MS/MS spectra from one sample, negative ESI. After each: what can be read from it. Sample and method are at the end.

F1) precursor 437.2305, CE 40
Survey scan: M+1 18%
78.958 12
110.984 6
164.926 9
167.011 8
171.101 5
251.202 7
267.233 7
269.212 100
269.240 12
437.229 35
Ion formula probably C20H38O8P-. RT 7.6 min.
Assigned peaks: 437.229: C20H38O8P- precursor; 269.212: C16H29O3-; 267.233: C17H31O2-; 251.202: C16H27O2-; 171.101: C9H15O3-; 167.011: C4H8O5P-; 110.984: CH4O4P-; 78.958: O3P-

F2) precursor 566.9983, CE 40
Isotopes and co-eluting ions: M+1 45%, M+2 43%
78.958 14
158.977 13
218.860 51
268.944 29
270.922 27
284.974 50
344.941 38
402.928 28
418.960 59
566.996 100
Likely inorganic or metal-containing ion. RT 7.6 min.

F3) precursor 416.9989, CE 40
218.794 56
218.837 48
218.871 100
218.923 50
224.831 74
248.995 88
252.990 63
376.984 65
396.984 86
Likely inorganic or metal-containing ion. The spectrum may be mixed. RT 7.6 min.

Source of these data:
Organism or sample type: Edwardsiella tarda
Instrument: Agilent 6470A
Run details: strain: ATCC 15947; medium: M9 minimal medium; time: 5 h; treatment: control (no arginine); material: Bacterial cells; sample source: Wild-type
Data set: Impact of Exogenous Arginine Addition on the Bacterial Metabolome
